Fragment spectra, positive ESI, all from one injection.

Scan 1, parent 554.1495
High (above 25% of base peak): 392.0958 [C16H19NNaO9+] 554.1484 [precursor] | Mid (5-25%): 161.0598 [C10H9O2+] 193.0887 [C14H11N+•] 374.0903 [C9H21NNaO13+] 393.1066 [C18H19NO9+•] | Low (below 5%): 162.0654 194.0922 230.0446 [C12H8NO4+] 347.0982 [C14H19O10+]
ID: Best ion formula, uncertain: C22H29NNaO14+. RT = 87 s

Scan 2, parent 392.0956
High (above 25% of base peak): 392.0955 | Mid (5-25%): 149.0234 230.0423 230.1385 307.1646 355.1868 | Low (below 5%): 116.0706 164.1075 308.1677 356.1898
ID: The ion is C16H19NNaO9+. This ion alone may not settle the call. RT = 87 s

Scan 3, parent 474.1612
High (above 25% of base peak): 162.0551 [C9H8NO2+] 190.0499 [C10H8NO3+] 208.0606 [C10H10NO4+] | Mid (5-25%): 85.0285 [C4H5O2+] 109.0286 [C6H5O2+] 127.0390 [C6H7O3+] 163.0587 334.0927 | Low (below 5%): 97.0295 145.0515
ID: Best ion formula, uncertain: C20H28NO12+. RT = 79 s

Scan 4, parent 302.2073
High (above 25% of base peak): 86.0965 [C5H12N+] 171.1493 [C9H19N2O+] 185.1650 [C10H21N2O+] 199.1442 [C10H19N2O2+] | Mid (5-25%): 85.0293 [C4H5O2+] 142.0863 [C7H12NO2+] 184.0997 [C12H12N2+•] 189.1231 [C8H17N2O3+] 199.1805 [C11H23N2O+] 213.1597 [C11H21N2O2+ loss of C3H7NO2]
ID: C14H28N3O4+; most likely C14H27N3O4 as [M+H]+. No structure assigned. This scan alone may not settle the call. RT = 83 s

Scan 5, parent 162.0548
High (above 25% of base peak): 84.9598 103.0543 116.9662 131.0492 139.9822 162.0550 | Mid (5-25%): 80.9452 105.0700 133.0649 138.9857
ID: Best ion formula, uncertain: C9H8NO2+. Possibly formed in the source. Much of the strong signal is not assigned to this ion. RT = 91 s

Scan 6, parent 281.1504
High (above 25% of base peak): 88.0758 [C4H10NO+] 121.0285 [C7H5O2+] 281.1494 [precursor] | Mid (5-25%): 85.0286 [C4H5O2+] 89.0599 133.0875 149.0761 151.0700 177.0548 [C10H9O3+] 235.1482
ID: Best ion formula, uncertain: C14H21N2O4+. RT = 88 s

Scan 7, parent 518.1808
High (above 25% of base peak): 76.0218 [C2H6NS+] 149.0598 [C9H9O2+] 162.0222 [C5H8NO3S+] 167.0703 [C9H11O3+] 179.0485 181.0859 [C10H13O3+] 211.0966 [C11H15O4+] 233.0591 308.0905 | Mid (5-25%): 212.0999
ID: C21H32N3O10S+; most likely C21H31N3O10S as [M+H]+. No structure assigned. RT = 82 s.
Chance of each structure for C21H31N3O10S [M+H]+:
  COc1cc(C(CCO)SCC(NC(=O)CCC(N)C(=O)O)C(=O)NCC(=O)O)cc(OC)c1O (in silico), p=22%
  other, p=78%

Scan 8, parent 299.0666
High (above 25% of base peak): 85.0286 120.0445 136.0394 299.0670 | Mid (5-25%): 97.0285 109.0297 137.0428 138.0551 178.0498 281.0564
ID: Precursor loses H2O to 281.0564. By mass alone: 85.0286 C4H5O2+. RT = 81 s

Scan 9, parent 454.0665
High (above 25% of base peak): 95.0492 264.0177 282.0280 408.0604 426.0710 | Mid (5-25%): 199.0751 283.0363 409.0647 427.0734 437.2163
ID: Precursor loses CO to 426.0710, CH2O2 to 408.0604. Tentative formulas, best first: C21H18ClNNaO7+, score 0.11. RT = 89 s

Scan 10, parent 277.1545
High (above 25% of base peak): 190.0863 [C11H12NO2+ loss of C4H9NO] 218.0814 [C12H12NO3+ loss of C3H9N] 277.1543 [precursor] | Mid (5-25%): 132.0443 [C8H6NO+] 146.0601 [C9H8NO+] 149.0744 191.0897 219.0848 261.1267 | Low (below 5%): 102.0372
ID: Best ion formula, uncertain: C15H21N2O3+. RT = 86 s.
Chance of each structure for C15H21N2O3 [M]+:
  C[N+](C)(C)CCOC(=O)CC1C(=O)Nc2ccccc21 (in silico), p=13%
  other, p=87%

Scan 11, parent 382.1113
High (above 25% of base peak): 220.0582 [C9H11NNaO4+] 382.1110 [precursor] | Mid (5-25%): 167.1066 [C10H15O2+] 176.0708 [C10H10NO2+] 185.1173 [C10H17O3+] | Low (below 5%): 85.0293 [C4H5O2+] 149.0978 177.0547 [C10H9O3+] 221.0649 [C8H13O7+] 270.0992
ID: C15H21NNaO9+; most likely C15H21NO9 as [M+Na]+. No structure assigned. This ion alone may not settle the call. RT = 91 s

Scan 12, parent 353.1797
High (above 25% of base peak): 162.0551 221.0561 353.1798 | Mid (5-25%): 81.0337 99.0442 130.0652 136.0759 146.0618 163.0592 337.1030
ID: By mass alone: 136.0759 C8H10NO+, 130.0652 C9H8N+, 81.0337 C5H5O+. Possible markers: 136.0759 (tyrosine immonium), 130.0652 (indole methylene). RT = 79 s

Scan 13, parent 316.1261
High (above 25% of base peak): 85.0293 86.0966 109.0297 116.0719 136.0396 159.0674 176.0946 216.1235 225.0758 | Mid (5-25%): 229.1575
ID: By mass alone: 86.0966 C5H12N+, 85.0293 C4H5O2+. Possible markers: 86.0966 (leucine or isoleucine immonium). RT = 80 s

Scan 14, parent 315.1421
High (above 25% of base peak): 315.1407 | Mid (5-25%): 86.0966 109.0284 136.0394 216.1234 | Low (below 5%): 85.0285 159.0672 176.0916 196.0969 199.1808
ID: By mass alone: 86.0966 C5H12N+, 85.0285 C4H5O2+. Possible markers: 86.0966 (leucine or isoleucine immonium). RT = 82 s

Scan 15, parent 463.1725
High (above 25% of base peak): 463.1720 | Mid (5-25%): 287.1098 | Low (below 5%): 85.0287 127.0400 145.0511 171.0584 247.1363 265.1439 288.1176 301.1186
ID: Precursor loses C6H10O5 to 301.1186. By mass alone: 85.0287 C4H5O2+. RT = 91 s

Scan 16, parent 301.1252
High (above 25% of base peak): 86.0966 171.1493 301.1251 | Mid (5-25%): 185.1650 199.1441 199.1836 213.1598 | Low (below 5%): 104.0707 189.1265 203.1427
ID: By mass alone: 104.0707 C4H10NO2+, 86.0966 C5H12N+. Possible markers: 86.0966 (leucine or isoleucine immonium). RT = 83 s

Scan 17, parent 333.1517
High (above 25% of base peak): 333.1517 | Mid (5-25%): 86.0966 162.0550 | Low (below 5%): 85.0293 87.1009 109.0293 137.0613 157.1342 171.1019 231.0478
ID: By mass alone: 171.1019 C9H15O3+, 109.0293 C6H5O2+, 86.0966 C5H12N+, 85.0293 C4H5O2+. Possible markers: 86.0966 (leucine or isoleucine immonium). RT = 85 s

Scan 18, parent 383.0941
High (above 25% of base peak): 185.0422 [C6H10NaO5+] 221.0459 [C11H9O5+] | Mid (5-25%): 185.1195 213.1262 223.0969 [C12H15O4+] 225.1246 237.0305 251.1034 339.1657 365.1855
ID: Best ion formula, uncertain: C15H20NaO10+. RT = 82 s

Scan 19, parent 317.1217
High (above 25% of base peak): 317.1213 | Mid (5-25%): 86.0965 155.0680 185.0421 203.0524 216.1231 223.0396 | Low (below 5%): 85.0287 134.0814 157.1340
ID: Precursor loses C6H10O5 to 155.0680. By mass alone: 134.0814 C5H12NO3+, 86.0965 C5H12N+, 85.0287 C4H5O2+. Possible markers: 86.0965 (leucine or isoleucine immonium). RT = 89 s

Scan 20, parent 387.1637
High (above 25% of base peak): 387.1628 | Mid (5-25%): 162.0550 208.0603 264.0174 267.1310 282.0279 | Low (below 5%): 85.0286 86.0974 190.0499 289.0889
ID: By mass alone: 86.0974 C5H12N+, 85.0286 C4H5O2+. Possible markers: 86.0974 (leucine or isoleucine immonium). RT = 89 s

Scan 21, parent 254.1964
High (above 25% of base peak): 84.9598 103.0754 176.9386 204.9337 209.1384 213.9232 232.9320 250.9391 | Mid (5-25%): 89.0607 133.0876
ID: Best ion formula, uncertain: C11H28NO5+. This scan alone may not settle the call. Much of the strong signal is not assigned to this ion. RT = 78 s

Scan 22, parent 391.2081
High (above 25% of base peak): 149.0235 [C8H5O3+] 230.0425 [C9H10O7+•] 230.1388 [C11H20NO4+] 307.1647 [C16H23N2O4+ loss of CH8O4] 355.1866 [C17H27N2O6+ loss of 2 H2O] | Mid (5-25%): 86.0966 [C5H12N+] 116.0706 [C5H10NO2+] 164.1071 [C10H14NO+] 308.1685 356.1905
ID: C17H31N2O8+; most likely C17H30N2O8 as [M+H]+. No structure assigned. This scan alone may not settle the call. RT = 79 s.
Chance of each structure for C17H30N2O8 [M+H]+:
  CC(C)CC(NCC(=O)C(O)C(O)C(O)CO)C(=O)N1CCCC1C(=O)O (in silico), p=12%
  other, p=88%

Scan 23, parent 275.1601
High (above 25% of base peak): 86.0965 [C5H12N+] 144.0656 [C6H10NO3+] 162.0761 [C6H12NO4+] 190.0863 [C11H12NO2+ loss of CH11NO3] 218.0813 | Mid (5-25%): 84.0445 [C4H6NO+] 102.0549 [C4H8NO2+] 132.0444 [C8H6NO+] 146.0600 [C9H8NO+] 275.1599 [precursor]
ID: C12H23N2O5+; most likely C12H22N2O5 as [M+H]+. No structure assigned. RT = 88 s

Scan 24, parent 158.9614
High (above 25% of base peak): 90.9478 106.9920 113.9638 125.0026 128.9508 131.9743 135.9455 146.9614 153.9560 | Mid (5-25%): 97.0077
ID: Reads as inorganic or metal-containing ion. RT = 88 s

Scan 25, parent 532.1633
High (above 25% of base peak): 162.0550 [C9H8NO2+] 179.0486 [C13H7O+] 183.0655 [C9H11O4+] 190.0499 [C10H8NO3+] 208.0605 [C10H10NO4+] 225.0759 [C11H13O5+] | Mid (5-25%): 76.0218 146.0600 [C9H8NO+] 162.0226 308.0904 [C15H16O7+•]
ID: C22H30NO14+; most likely C22H29NO14 as [M+H]+. No structure assigned. RT = 84 s

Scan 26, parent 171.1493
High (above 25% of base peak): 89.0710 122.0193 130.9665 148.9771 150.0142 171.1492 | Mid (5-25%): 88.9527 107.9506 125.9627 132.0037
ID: Best ion formula, uncertain: C9H19N2O+. This scan alone may not settle the call. Much of the strong signal is not assigned to this ion. RT = 86 s

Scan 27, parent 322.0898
High (above 25% of base peak): 142.0322 143.0339 160.0370 [C7H7NNaO2+] 185.0422 [C6H10NaO5+] 259.0757 322.0900 [precursor] | Mid (5-25%): 145.0865 [C7H13O3+] 159.1152 170.0297 [C3H8NO7+] 202.0507 [C11H8NO3+]
ID: Tentatively anthraniloyl-O-glucose, Nc1ccccc1C(=O)OC1OC(CO)C(O)C(O)C1O or a related isomer (C13H17NO7, [M+Na]+). RT = 77 s.
Chance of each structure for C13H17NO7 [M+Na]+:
  anthraniloyl-O-glucose, Nc1ccccc1C(=O)OC1OC(CO)C(O)C(O)C1O, p=29%
  O=C(Nc1ccccc1)OC1OC(CO)C(O)C(O)C1O, p=5%
  other, p=66%

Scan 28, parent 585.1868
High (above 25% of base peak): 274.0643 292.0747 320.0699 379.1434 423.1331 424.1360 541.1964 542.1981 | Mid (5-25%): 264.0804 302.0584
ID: Precursor loses CO2 to 541.1964, C6H10O5 to 423.1331. RT = 85 s

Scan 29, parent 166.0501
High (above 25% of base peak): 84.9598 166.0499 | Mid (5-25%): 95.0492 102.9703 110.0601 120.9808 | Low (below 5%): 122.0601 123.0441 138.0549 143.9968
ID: Reads as calcium adduct ion (CaC2H12N3O3+). RT = 90 s

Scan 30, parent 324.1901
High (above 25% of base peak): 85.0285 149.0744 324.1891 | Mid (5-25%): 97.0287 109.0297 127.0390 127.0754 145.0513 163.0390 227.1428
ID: By mass alone: 97.0287 C5H5O2+, 85.0285 C4H5O2+. RT = 87 s

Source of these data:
Species: Zea mays with Bacillus subtilis
Mass spectrometer: Q-Exactive
Preparation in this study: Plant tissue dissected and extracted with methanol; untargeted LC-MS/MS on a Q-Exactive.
Study design: Corn tissue was incubated with Bacillus subtilis and compared with untreated control corn. Plant tissues were dissected and extracted with methanol for untargeted LC-MS/MS profiling, with samples arranged in multi-well plates.
Run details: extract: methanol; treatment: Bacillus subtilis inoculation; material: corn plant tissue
Title: Corn-Bacillus Interaction V
Keywords: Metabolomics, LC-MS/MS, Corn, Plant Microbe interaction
